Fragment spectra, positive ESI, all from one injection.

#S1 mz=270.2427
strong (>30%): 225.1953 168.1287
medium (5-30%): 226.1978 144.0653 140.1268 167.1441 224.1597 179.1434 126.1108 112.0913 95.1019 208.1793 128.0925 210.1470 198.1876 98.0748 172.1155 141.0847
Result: Tentative composition C16H32NO2+. This scan alone may not settle the call. Much of the strong signal is not assigned to this ion. It comes off at 12.7 min.

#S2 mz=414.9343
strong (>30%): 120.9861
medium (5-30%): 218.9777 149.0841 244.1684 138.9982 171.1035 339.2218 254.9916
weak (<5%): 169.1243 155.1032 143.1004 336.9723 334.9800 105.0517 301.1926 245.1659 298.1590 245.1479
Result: Reads as inorganic or metal-containing ion. This scan alone may not settle the call. (p = 0.61). It comes off at 4.8 min.

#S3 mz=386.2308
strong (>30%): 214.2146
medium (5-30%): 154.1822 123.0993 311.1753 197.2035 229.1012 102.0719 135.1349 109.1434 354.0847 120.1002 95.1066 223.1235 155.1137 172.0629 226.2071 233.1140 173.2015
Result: Low-mass fragments fit 173.2015 C10H25N2+, 120.1002 C5H14NO2+. It comes off at 10.2 min.

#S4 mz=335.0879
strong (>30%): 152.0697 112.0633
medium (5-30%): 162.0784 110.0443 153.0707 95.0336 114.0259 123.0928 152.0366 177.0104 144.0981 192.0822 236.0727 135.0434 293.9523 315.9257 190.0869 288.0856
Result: Low-mass fragments fit 123.0928 C7H11N2+, 95.0336 C3H3N4+. It comes off at 16.7 min.

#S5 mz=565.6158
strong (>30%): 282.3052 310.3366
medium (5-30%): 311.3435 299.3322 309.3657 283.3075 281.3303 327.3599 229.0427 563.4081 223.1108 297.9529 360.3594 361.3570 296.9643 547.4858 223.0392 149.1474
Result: No confident match or formula. It comes off at 19.8 min.

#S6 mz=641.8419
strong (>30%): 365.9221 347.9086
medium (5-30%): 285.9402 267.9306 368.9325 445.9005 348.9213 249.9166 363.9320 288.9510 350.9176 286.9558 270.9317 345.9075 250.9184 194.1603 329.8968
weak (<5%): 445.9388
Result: Reads as inorganic or metal-containing ion. (p = 0.80). It comes off at 4.8 min.

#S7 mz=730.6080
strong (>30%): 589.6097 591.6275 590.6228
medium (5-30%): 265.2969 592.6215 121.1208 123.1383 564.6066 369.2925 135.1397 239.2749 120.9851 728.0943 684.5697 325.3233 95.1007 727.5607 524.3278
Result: Ranked ion formulas (unconfirmed): C42H85NO6P+, score 0.35. It comes off at 12.0 min.

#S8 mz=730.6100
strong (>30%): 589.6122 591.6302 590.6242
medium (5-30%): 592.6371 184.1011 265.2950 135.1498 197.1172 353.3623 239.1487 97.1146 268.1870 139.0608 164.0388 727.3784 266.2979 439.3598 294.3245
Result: Ranked ion formulas (unconfirmed): C42H85NO6P+, score 0.28. It comes off at 10.7 min.

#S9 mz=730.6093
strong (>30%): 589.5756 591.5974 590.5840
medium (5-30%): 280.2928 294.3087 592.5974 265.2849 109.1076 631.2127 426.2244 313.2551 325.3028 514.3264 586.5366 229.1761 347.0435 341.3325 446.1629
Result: Ranked ion formulas (unconfirmed): C42H85NO6P+, score 0.27. It comes off at 18.9 min.

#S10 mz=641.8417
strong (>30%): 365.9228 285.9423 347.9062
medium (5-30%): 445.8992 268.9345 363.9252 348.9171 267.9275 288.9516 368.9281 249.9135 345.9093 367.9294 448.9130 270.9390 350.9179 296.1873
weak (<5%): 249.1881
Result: Reads as inorganic or metal-containing ion. (p = 0.80). It comes off at 4.5 min.

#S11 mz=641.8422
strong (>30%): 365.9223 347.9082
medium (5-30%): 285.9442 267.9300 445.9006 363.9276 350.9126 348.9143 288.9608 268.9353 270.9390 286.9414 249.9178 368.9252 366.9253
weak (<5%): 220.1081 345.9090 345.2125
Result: Reads as inorganic or metal-containing ion. (p = 0.80). It comes off at 4.9 min.

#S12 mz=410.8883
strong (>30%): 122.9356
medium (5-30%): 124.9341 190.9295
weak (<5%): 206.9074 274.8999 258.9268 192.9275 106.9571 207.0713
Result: Reads as inorganic or metal-containing ion. (p = 0.80). It comes off at 1.2 min.

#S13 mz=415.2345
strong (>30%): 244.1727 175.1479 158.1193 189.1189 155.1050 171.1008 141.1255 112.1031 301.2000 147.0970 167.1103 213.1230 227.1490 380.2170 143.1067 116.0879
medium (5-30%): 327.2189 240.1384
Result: Low-mass fragments fit 158.1193 C8H16NO2+. It comes off at 3.5 min.

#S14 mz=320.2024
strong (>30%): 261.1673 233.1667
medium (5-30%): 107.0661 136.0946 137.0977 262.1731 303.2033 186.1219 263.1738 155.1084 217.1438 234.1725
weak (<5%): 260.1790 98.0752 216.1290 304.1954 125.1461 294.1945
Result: Low-mass fragments fit 155.1084 C9H15O2+, 137.0977 C9H13O+. It comes off at 6.1 min.

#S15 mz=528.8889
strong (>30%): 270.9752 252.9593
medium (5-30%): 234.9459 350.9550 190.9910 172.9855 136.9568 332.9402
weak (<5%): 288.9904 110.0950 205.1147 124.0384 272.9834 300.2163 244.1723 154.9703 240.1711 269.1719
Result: Reads as inorganic or metal-containing ion. (p = 0.80). It comes off at 4.9 min.

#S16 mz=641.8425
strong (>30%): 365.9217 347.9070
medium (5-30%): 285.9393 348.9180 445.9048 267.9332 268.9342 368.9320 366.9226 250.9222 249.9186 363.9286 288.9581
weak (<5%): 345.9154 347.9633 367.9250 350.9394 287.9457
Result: Reads as inorganic or metal-containing ion. (p = 0.80). It comes off at 4.6 min.

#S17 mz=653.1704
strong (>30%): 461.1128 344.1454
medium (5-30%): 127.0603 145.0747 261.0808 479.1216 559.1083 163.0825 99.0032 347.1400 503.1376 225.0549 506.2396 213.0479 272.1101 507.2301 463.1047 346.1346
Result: No annotation. It comes off at 6.0 min.

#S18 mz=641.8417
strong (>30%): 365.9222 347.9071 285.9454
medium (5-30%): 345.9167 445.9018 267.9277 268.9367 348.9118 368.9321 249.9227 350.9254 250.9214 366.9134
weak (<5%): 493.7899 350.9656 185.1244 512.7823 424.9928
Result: Reads as inorganic or metal-containing ion. (p = 0.80). It comes off at 5.0 min.

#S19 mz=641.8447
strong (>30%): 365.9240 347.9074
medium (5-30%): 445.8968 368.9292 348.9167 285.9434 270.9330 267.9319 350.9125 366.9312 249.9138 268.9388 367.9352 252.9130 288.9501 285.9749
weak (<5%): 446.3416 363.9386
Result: Reads as inorganic or metal-containing ion. (p = 0.80). It comes off at 4.7 min.

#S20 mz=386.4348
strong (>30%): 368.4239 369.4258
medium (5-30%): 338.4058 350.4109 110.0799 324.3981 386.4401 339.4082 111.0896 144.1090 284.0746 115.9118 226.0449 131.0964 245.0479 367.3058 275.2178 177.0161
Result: Precursor loses H2O to 368.4239, 2 H2O to 350.4109. It comes off at 19.1 min.

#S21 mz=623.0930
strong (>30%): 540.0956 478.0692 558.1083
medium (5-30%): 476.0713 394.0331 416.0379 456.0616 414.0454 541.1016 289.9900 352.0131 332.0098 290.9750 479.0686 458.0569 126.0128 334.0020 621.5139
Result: Ranked ion formulas (unconfirmed): C23H27O18S+, score 0.27. It comes off at 12.4 min.

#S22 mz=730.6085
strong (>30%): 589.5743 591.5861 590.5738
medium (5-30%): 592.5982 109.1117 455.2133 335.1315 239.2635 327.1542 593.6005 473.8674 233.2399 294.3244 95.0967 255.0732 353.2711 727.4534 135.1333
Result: Ranked ion formulas (unconfirmed): C42H85NO6P+, score 0.21. It comes off at 18.9 min.

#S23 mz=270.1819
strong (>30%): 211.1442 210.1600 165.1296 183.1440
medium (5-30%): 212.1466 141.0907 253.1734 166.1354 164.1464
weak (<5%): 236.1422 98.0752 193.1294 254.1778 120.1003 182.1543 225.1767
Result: Precursor loses C2H4O2 to 210.1600. Ranked ion formulas (unconfirmed): C11H29NO4P+, score 0.17. It comes off at 2.0 min.

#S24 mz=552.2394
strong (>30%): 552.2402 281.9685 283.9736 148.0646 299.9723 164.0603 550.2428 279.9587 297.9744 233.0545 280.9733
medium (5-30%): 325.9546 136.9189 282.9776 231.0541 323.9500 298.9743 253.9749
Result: No annotation. It comes off at 18.9 min.

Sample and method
Species named by the depositors: Colostethus panamansis
Instrument: maXis
Extract: ethyl acetate
Medium: R2A broth
Setting: ventral skin
Dataset: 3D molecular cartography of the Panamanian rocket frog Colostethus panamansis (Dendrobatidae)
